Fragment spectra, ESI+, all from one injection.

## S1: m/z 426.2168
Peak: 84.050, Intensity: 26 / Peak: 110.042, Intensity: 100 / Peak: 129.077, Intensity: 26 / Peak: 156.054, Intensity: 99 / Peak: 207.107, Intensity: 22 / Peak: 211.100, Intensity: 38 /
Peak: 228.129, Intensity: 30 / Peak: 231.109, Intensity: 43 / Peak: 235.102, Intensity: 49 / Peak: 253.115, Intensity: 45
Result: No formula scored well. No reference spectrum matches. Retention 3.2 min.

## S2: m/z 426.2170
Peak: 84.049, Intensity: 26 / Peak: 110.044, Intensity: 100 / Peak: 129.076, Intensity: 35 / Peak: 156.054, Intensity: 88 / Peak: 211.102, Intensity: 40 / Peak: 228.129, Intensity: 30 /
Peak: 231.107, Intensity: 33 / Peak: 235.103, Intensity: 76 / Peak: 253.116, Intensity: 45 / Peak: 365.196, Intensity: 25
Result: No formula scored well. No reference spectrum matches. Retention 3.3 min.

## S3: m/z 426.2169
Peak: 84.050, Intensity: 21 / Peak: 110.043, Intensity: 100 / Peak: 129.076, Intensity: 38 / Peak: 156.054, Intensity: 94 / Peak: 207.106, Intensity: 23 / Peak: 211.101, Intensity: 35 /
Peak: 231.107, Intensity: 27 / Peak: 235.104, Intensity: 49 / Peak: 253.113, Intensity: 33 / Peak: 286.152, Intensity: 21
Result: No formula scored well. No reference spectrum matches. Retention 3.3 min.

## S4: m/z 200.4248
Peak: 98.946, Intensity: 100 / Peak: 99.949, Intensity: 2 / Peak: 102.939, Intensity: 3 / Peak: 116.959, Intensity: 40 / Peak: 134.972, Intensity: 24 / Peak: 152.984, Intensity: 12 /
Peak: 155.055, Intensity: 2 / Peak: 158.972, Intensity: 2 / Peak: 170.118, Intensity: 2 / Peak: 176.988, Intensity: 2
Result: Likely inorganic or metal-containing ion. Confidence 0.80. Retention 3.4 min.

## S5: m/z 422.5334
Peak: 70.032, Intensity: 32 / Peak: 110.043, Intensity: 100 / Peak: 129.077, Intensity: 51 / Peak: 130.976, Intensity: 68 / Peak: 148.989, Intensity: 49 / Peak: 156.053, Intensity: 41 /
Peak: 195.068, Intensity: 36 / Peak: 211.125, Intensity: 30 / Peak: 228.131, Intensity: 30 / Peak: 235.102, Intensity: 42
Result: Likely inorganic or metal-containing ion. This scan alone may not settle the call. Confidence 0.74. Retention 3.5 min.

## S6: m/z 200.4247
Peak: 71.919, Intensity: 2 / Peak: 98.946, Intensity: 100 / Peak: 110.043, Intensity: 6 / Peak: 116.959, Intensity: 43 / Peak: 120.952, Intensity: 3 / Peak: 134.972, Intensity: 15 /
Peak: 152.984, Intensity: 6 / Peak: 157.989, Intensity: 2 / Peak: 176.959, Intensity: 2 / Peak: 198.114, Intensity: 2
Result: Likely inorganic or metal-containing ion. Confidence 0.80. Retention 3.6 min.

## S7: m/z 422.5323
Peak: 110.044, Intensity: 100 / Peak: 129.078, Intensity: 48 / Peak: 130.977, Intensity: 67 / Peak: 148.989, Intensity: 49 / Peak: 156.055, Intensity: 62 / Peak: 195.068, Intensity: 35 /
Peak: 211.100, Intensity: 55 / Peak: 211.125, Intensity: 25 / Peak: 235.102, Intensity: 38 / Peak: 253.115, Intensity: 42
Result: Likely inorganic or metal-containing ion. This scan alone may not settle the call. Confidence 0.78. Retention 3.6 min.

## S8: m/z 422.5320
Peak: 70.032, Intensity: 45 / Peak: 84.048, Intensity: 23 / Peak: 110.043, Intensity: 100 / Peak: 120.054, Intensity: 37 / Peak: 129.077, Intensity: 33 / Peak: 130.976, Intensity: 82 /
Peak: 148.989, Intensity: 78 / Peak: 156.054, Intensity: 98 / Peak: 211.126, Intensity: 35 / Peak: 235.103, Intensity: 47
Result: Likely inorganic or metal-containing ion. This scan alone may not settle the call. Confidence 0.78. Retention 3.6 min.

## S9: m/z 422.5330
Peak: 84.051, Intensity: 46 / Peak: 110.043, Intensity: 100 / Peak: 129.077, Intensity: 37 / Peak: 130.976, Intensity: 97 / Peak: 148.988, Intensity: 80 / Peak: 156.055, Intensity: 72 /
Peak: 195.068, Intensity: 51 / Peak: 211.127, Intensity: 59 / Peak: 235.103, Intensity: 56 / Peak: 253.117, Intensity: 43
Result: Likely inorganic or metal-containing ion. This scan alone may not settle the call. Confidence 0.78. Retention 3.7 min.

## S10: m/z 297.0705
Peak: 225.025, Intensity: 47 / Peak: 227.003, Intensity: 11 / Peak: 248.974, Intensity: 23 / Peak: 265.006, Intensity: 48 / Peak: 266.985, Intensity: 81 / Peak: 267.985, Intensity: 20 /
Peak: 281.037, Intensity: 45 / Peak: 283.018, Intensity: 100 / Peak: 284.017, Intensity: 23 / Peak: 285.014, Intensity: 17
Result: Likely metal adduct ion. Confidence 0.70. Retention 4.8 min.

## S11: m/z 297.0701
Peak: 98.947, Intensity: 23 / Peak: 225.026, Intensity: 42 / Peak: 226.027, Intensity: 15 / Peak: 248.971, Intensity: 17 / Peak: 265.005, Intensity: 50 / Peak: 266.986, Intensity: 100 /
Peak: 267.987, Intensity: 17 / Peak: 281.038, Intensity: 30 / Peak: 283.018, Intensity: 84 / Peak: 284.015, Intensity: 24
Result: Likely metal adduct ion. Confidence 0.70. Retention 4.8 min.

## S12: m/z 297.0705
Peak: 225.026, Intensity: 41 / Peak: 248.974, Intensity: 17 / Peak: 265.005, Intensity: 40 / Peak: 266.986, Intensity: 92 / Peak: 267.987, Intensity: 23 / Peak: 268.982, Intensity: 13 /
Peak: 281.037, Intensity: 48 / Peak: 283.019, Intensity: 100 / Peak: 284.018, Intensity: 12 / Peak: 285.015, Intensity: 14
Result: Likely metal adduct ion. Confidence 0.70. Retention 5.3 min.

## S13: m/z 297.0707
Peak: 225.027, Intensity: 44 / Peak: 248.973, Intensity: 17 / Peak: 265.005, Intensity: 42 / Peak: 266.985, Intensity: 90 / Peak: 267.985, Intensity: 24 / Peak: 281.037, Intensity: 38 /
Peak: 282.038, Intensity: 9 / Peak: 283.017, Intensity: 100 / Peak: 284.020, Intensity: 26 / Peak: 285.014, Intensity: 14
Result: Likely metal adduct ion. Confidence 0.70. Retention 5.3 min.

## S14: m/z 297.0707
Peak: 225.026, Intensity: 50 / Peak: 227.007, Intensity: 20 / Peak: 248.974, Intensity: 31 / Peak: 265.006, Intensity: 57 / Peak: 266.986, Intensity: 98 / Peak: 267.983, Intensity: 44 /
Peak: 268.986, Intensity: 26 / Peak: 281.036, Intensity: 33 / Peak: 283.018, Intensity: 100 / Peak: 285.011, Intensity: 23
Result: Likely metal adduct ion. Confidence 0.70. Retention 5.3 min.

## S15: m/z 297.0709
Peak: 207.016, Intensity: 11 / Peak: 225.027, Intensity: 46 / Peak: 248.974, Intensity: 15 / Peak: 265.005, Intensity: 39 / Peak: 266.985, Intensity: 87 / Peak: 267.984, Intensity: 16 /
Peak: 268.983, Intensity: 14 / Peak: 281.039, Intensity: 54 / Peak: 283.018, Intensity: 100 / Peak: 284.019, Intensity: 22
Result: Likely metal adduct ion. Confidence 0.70. Retention 5.7 min.

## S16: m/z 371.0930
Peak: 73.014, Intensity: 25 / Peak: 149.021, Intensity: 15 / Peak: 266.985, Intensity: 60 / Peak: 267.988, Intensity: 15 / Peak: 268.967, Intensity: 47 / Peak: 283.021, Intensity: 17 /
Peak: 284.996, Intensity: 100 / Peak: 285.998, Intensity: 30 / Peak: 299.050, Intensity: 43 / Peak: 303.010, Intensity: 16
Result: Likely iron adduct ion: FeC14H23N2O6+. This scan alone may not settle the call. Confidence 0.61. Retention 5.7 min.

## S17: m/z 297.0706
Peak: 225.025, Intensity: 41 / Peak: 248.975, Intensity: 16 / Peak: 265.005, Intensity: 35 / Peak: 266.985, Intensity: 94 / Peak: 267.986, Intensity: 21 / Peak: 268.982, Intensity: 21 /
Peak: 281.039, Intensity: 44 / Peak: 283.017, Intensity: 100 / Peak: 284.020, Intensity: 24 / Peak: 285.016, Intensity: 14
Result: Likely metal adduct ion. Confidence 0.70. Retention 5.8 min.

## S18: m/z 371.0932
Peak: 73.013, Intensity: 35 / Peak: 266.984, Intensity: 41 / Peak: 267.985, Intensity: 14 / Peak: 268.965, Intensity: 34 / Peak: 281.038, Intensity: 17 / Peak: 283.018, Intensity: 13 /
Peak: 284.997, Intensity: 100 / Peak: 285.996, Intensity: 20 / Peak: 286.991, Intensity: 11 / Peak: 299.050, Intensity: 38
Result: Likely iron adduct ion: FeC14H23N2O6+. This scan alone may not settle the call. Confidence 0.63. Retention 5.8 min.

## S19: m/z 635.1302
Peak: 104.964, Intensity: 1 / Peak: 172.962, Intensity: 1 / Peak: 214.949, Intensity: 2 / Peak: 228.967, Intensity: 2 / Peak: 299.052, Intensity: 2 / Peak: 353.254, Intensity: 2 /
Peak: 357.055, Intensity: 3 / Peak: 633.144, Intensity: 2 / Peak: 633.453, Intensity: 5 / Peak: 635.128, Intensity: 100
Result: Likely inorganic or metal-containing ion. This scan alone may not settle the call. Confidence 0.78. Retention 6.0 min.

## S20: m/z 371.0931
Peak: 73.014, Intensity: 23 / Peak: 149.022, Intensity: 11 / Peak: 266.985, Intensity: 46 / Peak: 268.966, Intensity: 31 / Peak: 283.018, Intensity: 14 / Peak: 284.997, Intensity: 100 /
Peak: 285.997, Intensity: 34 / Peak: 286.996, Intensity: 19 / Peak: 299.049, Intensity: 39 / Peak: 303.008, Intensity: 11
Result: Likely iron adduct ion: FeC14H23N2O6+. This scan alone may not settle the call. Confidence 0.66. Retention 6.1 min.

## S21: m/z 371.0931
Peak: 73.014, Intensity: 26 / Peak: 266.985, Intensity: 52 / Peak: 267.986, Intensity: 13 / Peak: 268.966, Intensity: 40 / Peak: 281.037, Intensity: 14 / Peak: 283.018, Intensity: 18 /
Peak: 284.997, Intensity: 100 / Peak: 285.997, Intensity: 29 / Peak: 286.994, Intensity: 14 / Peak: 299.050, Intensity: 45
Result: Likely iron adduct ion: FeC14H23N2O6+. This scan alone may not settle the call. Confidence 0.63. Retention 6.2 min.

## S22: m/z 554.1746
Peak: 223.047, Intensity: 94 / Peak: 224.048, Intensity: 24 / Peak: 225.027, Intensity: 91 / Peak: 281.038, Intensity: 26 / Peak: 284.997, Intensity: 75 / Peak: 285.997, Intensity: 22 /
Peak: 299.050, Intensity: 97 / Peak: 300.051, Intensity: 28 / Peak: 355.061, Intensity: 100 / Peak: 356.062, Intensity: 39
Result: No formula scored well. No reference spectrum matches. Retention 6.2 min.

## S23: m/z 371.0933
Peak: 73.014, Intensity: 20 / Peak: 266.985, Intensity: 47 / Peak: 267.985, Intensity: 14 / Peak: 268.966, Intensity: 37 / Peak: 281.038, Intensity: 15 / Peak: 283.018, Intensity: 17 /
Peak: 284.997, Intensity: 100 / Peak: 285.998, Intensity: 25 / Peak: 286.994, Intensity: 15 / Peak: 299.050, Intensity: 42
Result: Likely iron adduct ion: FeC14H23N2O6+. This scan alone may not settle the call. Confidence 0.64. Retention 6.2 min.

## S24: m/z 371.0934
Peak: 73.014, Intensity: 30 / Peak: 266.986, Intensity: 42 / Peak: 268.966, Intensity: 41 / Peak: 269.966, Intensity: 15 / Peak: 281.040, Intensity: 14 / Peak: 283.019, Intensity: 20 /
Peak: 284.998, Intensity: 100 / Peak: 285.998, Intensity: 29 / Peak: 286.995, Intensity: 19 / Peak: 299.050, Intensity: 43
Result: Likely iron adduct ion: FeC14H23N2O6+. This scan alone may not settle the call. Confidence 0.59. Retention 6.2 min.

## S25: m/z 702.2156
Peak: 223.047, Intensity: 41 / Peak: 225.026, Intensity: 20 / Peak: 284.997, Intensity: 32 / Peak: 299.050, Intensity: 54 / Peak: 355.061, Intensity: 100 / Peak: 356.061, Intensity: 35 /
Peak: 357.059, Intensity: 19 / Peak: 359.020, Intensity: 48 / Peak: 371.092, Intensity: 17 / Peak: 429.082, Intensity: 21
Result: Formula candidates: C32H36N3O15+, score 0.10. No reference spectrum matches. Retention 6.8 min.

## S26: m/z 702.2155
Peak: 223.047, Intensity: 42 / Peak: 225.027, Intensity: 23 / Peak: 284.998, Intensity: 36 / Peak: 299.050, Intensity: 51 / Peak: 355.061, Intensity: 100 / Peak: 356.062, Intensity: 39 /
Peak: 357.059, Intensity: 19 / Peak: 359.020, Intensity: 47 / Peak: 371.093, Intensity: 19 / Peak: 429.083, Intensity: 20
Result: Formula candidates: C32H36N3O15+, score 0.11. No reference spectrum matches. Retention 6.9 min.

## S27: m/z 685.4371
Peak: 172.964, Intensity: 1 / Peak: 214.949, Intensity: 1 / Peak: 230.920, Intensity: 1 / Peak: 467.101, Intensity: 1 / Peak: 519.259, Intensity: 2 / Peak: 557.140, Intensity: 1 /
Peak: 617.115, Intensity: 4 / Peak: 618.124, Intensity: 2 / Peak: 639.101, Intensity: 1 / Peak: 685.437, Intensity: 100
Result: Composition C42H63NaO4P+; not identified further. This ion alone may not settle the call. Retention 7.1 min.

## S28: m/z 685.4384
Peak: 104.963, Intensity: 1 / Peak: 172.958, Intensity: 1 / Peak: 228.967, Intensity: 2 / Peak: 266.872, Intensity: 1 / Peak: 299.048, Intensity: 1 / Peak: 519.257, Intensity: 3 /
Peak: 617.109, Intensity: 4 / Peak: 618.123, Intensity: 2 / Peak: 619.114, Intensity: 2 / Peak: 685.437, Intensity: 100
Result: Composition C42H63NaO4P+; not identified further. This ion alone may not settle the call. Retention 7.1 min.

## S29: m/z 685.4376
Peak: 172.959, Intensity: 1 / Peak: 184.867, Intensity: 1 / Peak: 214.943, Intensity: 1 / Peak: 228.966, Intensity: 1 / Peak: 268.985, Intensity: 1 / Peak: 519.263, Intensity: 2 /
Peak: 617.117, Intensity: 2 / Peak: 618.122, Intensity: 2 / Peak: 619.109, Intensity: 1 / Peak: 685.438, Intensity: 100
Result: Composition C42H63NaO4P+; not identified further. This ion alone may not settle the call. Retention 7.1 min.

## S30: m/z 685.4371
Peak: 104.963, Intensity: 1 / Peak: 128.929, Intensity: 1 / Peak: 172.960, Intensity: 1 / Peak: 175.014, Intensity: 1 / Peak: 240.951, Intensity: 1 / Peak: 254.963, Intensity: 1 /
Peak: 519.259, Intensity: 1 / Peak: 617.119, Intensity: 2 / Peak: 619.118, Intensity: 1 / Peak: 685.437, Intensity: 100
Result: Composition C42H63NaO4P+; not identified further. This ion alone may not settle the call. Retention 7.2 min.

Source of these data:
Instrument: impact HD
Run type: blank
Project: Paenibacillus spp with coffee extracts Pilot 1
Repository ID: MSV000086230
